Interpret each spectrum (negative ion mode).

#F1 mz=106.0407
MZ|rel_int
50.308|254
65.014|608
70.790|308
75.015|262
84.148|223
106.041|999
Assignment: Composition C5H4N3-; not identified further. A better scan would help confirm this. RT 1.7 min. CE 30.

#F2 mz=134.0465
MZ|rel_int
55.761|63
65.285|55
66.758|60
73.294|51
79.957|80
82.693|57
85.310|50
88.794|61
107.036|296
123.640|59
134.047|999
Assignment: Mass differences fit HCN to 107.036. Ion C5H4N5-, likely [M-H]- of C5H5N5; structure open. RT 1.6 min. CE 30.

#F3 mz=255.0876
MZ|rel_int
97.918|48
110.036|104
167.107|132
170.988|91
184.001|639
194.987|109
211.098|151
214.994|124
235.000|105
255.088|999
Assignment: Ion C12H15O6-, likely [M-H]- of C12H16O6; structure open. The spectrum may be mixed. RT 1.5 min. CE 30.
Candidates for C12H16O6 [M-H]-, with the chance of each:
Viridicatic acid, CCCCCC(=O)C1=C(O)C(CC(=O)O)OC1=O, p=21%
Threo-Telfairic acid, CCC(=CC=CC(C(=O)O)C(C)C(=O)O)C(=O)O, p=5%
other, p=74%

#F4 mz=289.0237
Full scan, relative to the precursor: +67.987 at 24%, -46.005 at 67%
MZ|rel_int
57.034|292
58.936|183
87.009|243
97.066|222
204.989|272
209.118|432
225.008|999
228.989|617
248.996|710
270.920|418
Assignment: Mass differences fit CH2O2 + H2O to 225.008. No formula scored well. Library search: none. RT 1.4 min. CE 30.

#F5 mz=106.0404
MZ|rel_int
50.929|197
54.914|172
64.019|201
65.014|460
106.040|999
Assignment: Ion C5H4N3-, likely [M-H]- of C5H5N3; structure open. RT 1.3 min. CE 30.
Candidates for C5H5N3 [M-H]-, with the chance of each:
5H-imidazo[1,2-b]pyrazole, c1cn2[nH]ccc2n1, p=14%
5-methyl-1H-pyrazole-3-carbonitrile, Cc1cc(C#N)n[nH]1, p=4%
other, p=82%

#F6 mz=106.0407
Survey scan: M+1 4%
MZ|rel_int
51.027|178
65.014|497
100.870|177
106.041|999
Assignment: Ion C5H4N3-, likely [M-H]- of C5H5N3; structure open. RT 1.9 min. CE 30.

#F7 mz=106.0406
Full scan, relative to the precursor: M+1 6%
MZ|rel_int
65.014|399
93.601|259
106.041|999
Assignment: Ion C5H4N3-, likely [M-H]- of C5H5N3; structure open. A better scan would help confirm this. RT 1.6 min. CE 30.

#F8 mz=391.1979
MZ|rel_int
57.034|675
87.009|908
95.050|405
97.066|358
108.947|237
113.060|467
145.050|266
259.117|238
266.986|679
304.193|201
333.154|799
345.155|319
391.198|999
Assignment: Mass differences fit C2H6O to 345.155. No formula scored well. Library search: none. The spectrum may be mixed. RT 1.4 min. CE 30.

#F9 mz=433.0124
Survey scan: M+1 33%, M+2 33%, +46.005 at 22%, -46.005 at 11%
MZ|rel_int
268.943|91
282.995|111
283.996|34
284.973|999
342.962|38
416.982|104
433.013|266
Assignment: Likely inorganic or metal-containing ion. RT 1.3 min. CE 30.

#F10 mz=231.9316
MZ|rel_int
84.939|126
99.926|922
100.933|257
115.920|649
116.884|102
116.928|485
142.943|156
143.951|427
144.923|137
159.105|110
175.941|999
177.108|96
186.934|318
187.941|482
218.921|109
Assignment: Likely inorganic or metal-containing ion. RT 1.8 min. CE 30.

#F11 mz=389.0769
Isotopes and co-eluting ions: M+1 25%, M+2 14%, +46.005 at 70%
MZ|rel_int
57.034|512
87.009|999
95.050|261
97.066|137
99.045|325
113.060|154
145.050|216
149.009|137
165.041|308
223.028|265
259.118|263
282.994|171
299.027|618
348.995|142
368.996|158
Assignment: Candidate ion formulas, none certain: C13H17N4O8S-, score 0.22. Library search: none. RT 1.3 min. CE 30.

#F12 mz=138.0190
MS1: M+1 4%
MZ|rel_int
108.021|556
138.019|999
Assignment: Ion C6H4NO3-, likely [M-H]- of C6H5NO3; structure open. RT 1.3 min. CE 30.

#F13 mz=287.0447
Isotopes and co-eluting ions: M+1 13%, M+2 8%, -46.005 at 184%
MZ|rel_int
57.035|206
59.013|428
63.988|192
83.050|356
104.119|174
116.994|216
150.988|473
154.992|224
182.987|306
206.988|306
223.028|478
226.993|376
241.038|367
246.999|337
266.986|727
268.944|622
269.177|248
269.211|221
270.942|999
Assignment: Mass differences fit CH2O2 to 241.038, CH2O2 + H2O to 223.028. No formula scored well. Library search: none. RT 1.3 min. CE 30.

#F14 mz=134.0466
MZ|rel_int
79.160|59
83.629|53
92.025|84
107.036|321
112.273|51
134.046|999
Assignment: Mass differences fit HCN to 107.036. Ion C5H4N5-, likely [M-H]- of C5H5N5; structure open. A better scan would help confirm this. RT 1.8 min. CE 30.
Candidates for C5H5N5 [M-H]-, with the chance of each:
Adenine, Nc1nc[nH]c2ncnc1-2, p=36%
other, p=64%

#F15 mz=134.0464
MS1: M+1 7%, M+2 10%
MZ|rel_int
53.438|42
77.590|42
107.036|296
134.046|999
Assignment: Mass differences fit HCN to 107.036. Tentatively Adenine, Nc1nc[nH]c2ncnc1-2 (C5H5N5, [M-H]-). A better scan would help confirm this. RT 1.7 min. CE 30.
Candidates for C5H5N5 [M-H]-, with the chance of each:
Adenine, Nc1nc[nH]c2ncnc1-2, p=67%
1H-Pyrazolo[3,4-d]pyrimidin-4-amine, Nc1ncnc2[nH]ncc12, p=4%
other, p=29%

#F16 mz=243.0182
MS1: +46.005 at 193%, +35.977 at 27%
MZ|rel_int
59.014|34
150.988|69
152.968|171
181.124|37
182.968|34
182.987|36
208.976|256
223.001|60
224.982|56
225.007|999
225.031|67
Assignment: Mass differences fit H2O to 225.007. Candidate ion formulas, none certain: C6H11O8S-, score 0.74; C9H8ClN2O4-, score 0.14; C7H7N4O4S-, score 0.11. If right, neutral C6H12O8S, [M-H]-. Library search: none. RT 1.5 min. CE 30.

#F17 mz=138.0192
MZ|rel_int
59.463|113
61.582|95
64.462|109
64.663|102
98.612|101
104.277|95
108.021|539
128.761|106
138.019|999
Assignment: Composition C6H4NO3-; not identified further. A better scan would help confirm this. RT 1.3 min. CE 30.

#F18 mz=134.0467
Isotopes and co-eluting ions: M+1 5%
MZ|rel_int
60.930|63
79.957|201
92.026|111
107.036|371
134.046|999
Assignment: Mass differences fit HCN to 107.036. [M-H]- of C5H5N5, probably Adenine, Nc1nc[nH]c2ncnc1-2. RT 1.6 min. CE 30.
Candidates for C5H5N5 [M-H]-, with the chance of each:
Adenine, Nc1nc[nH]c2ncnc1-2, p=72%
1H-Pyrazolo[3,4-d]pyrimidin-4-amine, Nc1ncnc2[nH]ncc12, p=5%
other, p=23%

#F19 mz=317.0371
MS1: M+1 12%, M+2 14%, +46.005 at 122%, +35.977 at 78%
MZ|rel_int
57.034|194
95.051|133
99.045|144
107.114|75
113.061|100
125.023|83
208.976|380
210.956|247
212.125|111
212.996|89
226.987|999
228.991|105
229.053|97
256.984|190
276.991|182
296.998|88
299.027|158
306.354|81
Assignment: Mass differences fit H2O to 299.027. No formula scored well. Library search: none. RT 1.3 min. CE 30.

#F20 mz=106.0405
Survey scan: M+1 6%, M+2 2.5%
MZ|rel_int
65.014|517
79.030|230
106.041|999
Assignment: Mass differences fit HCN to 79.030. Ion C5H4N3-, likely [M-H]- of C5H5N3; structure open. A better scan would help confirm this. RT 1.4 min. CE 30.
Candidates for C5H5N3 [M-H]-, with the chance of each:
5H-imidazo[1,2-b]pyrazole, c1cn2[nH]ccc2n1, p=11%
5-methyl-1H-pyrazole-3-carbonitrile, Cc1cc(C#N)n[nH]1, p=3%
other, p=86%

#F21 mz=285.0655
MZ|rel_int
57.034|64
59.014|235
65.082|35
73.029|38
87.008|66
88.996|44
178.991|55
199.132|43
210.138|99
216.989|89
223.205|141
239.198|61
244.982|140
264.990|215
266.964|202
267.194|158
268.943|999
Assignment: No formula scored well. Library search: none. The spectrum may be mixed. RT 1.3 min. CE 30.

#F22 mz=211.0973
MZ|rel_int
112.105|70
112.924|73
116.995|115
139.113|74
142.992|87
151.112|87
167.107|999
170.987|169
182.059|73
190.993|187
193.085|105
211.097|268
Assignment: Mass differences fit CO2 to 167.107. Best ion formula, uncertain: C11H15O4-. The spectrum may be mixed. RT 1.3 min. CE 30.
Candidates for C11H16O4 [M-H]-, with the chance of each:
Methylenolactocin, C=C1C(=O)OC(CCCCC)C1C(=O)O, p=15%
4-pentyl-3,3a,4,6a-tetrahydrofuro[2,3-c]furan-2,6-dione, CCCCCC1OC(=O)C2OC(=O)CC12, p=7%
other, p=78%

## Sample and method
Instrument: Thermo Q Exactive HF hybrid Orbitrap
Run type: pooled QC
Sample: material: HEK cells; chromatography: HILIC; XBridge BEH Amide (100 x 2.1mm,2.5um)
Dataset: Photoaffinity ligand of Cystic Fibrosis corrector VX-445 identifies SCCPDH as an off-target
